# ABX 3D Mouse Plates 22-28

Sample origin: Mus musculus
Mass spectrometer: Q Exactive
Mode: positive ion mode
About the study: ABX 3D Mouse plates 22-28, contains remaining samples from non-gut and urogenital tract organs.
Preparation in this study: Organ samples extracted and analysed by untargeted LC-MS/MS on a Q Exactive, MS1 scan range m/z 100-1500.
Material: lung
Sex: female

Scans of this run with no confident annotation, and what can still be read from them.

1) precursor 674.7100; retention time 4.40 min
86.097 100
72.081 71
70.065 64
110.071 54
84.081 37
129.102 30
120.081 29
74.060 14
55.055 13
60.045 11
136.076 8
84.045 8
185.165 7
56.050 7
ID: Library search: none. Formula: undetermined. Small ions: 136.076 C8H10NO+, 129.102 C6H13N2O+, 120.081 C8H10N+, 110.071 C5H8N3+, 86.097 C5H12N+, 84.081 C5H10N+, 84.045 C4H6NO+, 74.060 C3H8NO+, 72.081 C4H10N+, 70.065 C4H8N+, 60.045 C2H6NO+, 56.050 C3H6N+, 55.055 C4H7+. Possible markers: 120.081 (phenylalanine immonium), 110.071 (histidine immonium), 86.097 (leucine or isoleucine immonium).

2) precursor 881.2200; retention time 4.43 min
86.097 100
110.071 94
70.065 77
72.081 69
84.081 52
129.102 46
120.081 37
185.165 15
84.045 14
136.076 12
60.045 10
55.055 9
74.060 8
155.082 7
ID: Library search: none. Formula: undetermined. Small ions: 155.082 C7H11N2O2+, 136.076 C8H10NO+, 129.102 C6H13N2O+, 120.081 C8H10N+, 110.071 C5H8N3+, 86.097 C5H12N+, 84.081 C5H10N+, 84.045 C4H6NO+, 74.060 C3H8NO+, 72.081 C4H10N+, 70.065 C4H8N+, 60.045 C2H6NO+, 55.055 C4H7+. Possible markers: 120.081 (phenylalanine immonium), 110.071 (histidine immonium), 86.097 (leucine or isoleucine immonium).

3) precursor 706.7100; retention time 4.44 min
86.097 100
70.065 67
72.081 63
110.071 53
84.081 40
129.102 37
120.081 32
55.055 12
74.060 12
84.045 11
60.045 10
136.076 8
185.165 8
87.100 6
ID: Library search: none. Formula: undetermined. Small ions: 136.076 C8H10NO+, 129.102 C6H13N2O+, 120.081 C8H10N+, 110.071 C5H8N3+, 86.097 C5H12N+, 84.081 C5H10N+, 84.045 C4H6NO+, 74.060 C3H8NO+, 72.081 C4H10N+, 70.065 C4H8N+, 60.045 C2H6NO+, 55.055 C4H7+. Possible markers: 120.081 (phenylalanine immonium), 110.071 (histidine immonium), 86.097 (leucine or isoleucine immonium).

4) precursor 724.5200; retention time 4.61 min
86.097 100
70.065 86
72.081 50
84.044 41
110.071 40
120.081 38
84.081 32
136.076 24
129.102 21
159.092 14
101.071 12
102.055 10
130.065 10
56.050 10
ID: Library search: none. Formula: undetermined. Small ions: 159.092 C10H11N2+, 136.076 C8H10NO+, 130.065 C9H8N+, 129.102 C6H13N2O+, 120.081 C8H10N+, 110.071 C5H8N3+, 102.055 C4H8NO2+, 101.071 C4H9N2O+, 86.097 C5H12N+, 84.081 C5H10N+, 84.044 C4H6NO+, 72.081 C4H10N+, 70.065 C4H8N+, 56.050 C3H6N+. Possible markers: 136.076 (tyrosine immonium), 120.081 (phenylalanine immonium), 110.071 (histidine immonium).

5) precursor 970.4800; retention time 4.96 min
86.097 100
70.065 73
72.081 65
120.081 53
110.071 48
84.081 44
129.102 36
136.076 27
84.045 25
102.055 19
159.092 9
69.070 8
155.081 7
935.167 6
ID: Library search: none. Formula: undetermined. Small ions: 159.092 C10H11N2+, 136.076 C8H10NO+, 129.102 C6H13N2O+, 120.081 C8H10N+, 110.071 C5H8N3+, 102.055 C4H8NO2+, 86.097 C5H12N+, 84.081 C5H10N+, 84.045 C4H6NO+, 72.081 C4H10N+, 70.065 C4H8N+, 69.070 C5H9+. Possible markers: 136.076 (tyrosine immonium), 120.081 (phenylalanine immonium), 110.071 (histidine immonium).

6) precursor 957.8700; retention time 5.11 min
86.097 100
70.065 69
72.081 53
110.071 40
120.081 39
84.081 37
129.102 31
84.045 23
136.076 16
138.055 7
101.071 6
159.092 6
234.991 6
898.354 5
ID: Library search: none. Formula: undetermined. Small ions: 159.092 C10H11N2+, 138.055 C7H8NO2+, 136.076 C8H10NO+, 129.102 C6H13N2O+, 120.081 C8H10N+, 110.071 C5H8N3+, 101.071 C4H9N2O+, 86.097 C5H12N+, 84.081 C5H10N+, 84.045 C4H6NO+, 72.081 C4H10N+, 70.065 C4H8N+. Possible markers: 136.076 (tyrosine immonium), 120.081 (phenylalanine immonium), 110.071 (histidine immonium).

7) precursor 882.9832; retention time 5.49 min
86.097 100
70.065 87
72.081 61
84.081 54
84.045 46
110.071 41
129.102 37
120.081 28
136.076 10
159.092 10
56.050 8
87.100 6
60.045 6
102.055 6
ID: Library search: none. Formula: undetermined. Small ions: 159.092 C10H11N2+, 136.076 C8H10NO+, 129.102 C6H13N2O+, 120.081 C8H10N+, 110.071 C5H8N3+, 102.055 C4H8NO2+, 86.097 C5H12N+, 84.081 C5H10N+, 84.045 C4H6NO+, 72.081 C4H10N+, 70.065 C4H8N+, 60.045 C2H6NO+, 56.050 C3H6N+. Possible markers: 120.081 (phenylalanine immonium), 110.071 (histidine immonium), 86.097 (leucine or isoleucine immonium).

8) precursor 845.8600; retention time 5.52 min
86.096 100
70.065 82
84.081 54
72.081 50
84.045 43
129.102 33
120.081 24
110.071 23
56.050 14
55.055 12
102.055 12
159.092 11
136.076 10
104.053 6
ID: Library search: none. Formula: undetermined. Small ions: 159.092 C10H11N2+, 129.102 C6H13N2O+, 120.081 C8H10N+, 110.071 C5H8N3+, 102.055 C4H8NO2+, 86.096 C5H12N+, 84.081 C5H10N+, 84.045 C4H6NO+, 72.081 C4H10N+, 70.065 C4H8N+, 56.050 C3H6N+, 55.055 C4H7+. Possible markers: 120.081 (phenylalanine immonium), 110.071 (histidine immonium), 86.096 (leucine or isoleucine immonium).

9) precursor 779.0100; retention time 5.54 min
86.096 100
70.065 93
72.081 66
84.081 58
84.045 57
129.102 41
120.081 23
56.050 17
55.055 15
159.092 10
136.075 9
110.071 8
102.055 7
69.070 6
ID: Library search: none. Formula: undetermined. Small ions: 159.092 C10H11N2+, 136.075 C8H10NO+, 129.102 C6H13N2O+, 120.081 C8H10N+, 110.071 C5H8N3+, 102.055 C4H8NO2+, 86.096 C5H12N+, 84.081 C5H10N+, 84.045 C4H6NO+, 72.081 C4H10N+, 70.065 C4H8N+, 69.070 C5H9+, 56.050 C3H6N+, 55.055 C4H7+. Possible markers: 120.081 (phenylalanine immonium), 86.096 (leucine or isoleucine immonium), 84.081 (lysine or pipecolate immonium).

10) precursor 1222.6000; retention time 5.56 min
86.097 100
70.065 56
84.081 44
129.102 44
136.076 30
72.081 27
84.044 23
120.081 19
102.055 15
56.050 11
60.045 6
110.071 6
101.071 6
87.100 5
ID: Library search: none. Formula: undetermined. Small ions: 136.076 C8H10NO+, 129.102 C6H13N2O+, 120.081 C8H10N+, 110.071 C5H8N3+, 102.055 C4H8NO2+, 101.071 C4H9N2O+, 86.097 C5H12N+, 84.081 C5H10N+, 84.044 C4H6NO+, 72.081 C4H10N+, 70.065 C4H8N+, 60.045 C2H6NO+, 56.050 C3H6N+. Possible markers: 136.076 (tyrosine immonium), 120.081 (phenylalanine immonium), 86.097 (leucine or isoleucine immonium).

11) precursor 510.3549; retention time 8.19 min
183.042 100 C5H12O5P+
339.290 83 C21H39O3+
155.011 51 C3H8O5P+
88.040 10
98.985 10 H4O4P+
340.297 8
120.044 6
69.070 6 C5H9+
67.055 6 C5H7+
ID: Likely the lipid LPA 22:1 (C25H49O7P, [M+NH4]+).

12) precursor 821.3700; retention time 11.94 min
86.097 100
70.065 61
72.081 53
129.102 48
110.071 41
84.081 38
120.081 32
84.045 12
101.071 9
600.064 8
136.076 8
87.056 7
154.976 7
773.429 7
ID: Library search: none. Formula: undetermined. Small ions: 136.076 C8H10NO+, 129.102 C6H13N2O+, 120.081 C8H10N+, 110.071 C5H8N3+, 101.071 C4H9N2O+, 87.056 C3H7N2O+, 86.097 C5H12N+, 84.081 C5H10N+, 84.045 C4H6NO+, 72.081 C4H10N+, 70.065 C4H8N+. Possible markers: 120.081 (phenylalanine immonium), 110.071 (histidine immonium), 86.097 (leucine or isoleucine immonium).
